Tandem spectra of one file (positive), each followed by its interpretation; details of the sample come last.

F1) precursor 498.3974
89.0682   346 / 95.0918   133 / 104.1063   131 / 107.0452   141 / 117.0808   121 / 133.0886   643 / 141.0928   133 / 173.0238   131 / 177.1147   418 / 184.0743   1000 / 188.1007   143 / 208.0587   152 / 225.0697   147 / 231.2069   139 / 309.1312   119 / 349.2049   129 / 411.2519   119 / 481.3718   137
Fragments with one fitting formula: 104.1063 C5H14NO+. It comes off at 7.0 min.

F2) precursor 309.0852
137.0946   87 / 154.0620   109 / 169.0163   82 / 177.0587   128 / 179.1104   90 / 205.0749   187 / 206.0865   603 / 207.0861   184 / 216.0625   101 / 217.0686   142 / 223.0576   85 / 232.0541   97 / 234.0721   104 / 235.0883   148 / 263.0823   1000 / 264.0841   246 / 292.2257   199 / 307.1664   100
Ion C17H13N2O4+, likely [M+H]+ of C17H12N2O4; structure open. Some main peaks are unassigned, so the spectrum may be mixed. It comes off at 4.4 min.

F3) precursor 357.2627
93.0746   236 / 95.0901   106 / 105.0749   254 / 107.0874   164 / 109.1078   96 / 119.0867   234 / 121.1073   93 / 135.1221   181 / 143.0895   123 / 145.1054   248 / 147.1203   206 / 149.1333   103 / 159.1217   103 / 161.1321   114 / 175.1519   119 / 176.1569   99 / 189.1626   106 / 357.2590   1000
Fragments with one fitting formula: 149.1333 C11H17+, 119.0867 C9H11+. It comes off at 6.7 min.

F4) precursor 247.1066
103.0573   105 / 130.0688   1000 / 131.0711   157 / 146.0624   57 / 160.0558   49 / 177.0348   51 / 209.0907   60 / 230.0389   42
Ion C13H15N2O3+, likely [M+H]+ of C13H14N2O3; structure open. Some main peaks are unassigned, so the spectrum may be mixed. It comes off at 3.8 min.

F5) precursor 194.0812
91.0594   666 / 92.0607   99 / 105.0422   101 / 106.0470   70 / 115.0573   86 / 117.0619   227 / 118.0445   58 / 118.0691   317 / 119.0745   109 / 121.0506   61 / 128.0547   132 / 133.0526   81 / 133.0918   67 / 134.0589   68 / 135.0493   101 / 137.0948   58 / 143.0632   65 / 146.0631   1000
Tentative composition C10H12NO3+. The call may need more than this one scan. Some main peaks are unassigned, so the spectrum may be mixed. It comes off at 3.0 min.

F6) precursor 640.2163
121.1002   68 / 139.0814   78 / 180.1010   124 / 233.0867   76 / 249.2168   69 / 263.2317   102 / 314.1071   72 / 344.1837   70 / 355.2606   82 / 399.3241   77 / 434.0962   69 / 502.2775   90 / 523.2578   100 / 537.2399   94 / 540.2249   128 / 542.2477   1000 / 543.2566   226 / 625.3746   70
Precursor loses H3PO4 to 542.2477. It comes off at 5.4 min.

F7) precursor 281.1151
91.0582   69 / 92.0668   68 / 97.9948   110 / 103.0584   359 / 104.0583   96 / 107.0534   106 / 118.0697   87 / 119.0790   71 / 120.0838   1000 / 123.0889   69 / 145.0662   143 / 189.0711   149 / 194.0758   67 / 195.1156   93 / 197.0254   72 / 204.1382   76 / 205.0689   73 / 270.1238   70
Tentative formulas, best first: C10H21N2O5S+ 0.14. It comes off at 3.9 min.

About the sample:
Organism or sample type: Mus musculus
MS platform: maXis 4G
Preparation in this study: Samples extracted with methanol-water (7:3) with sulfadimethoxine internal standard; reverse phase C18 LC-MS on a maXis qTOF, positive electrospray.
Treatment: glycocholic acid gavage
Time: time point 1
Extract: methanol-water (7:3)
Material: feces
Title: Bile acids gavage experiment
MassIVE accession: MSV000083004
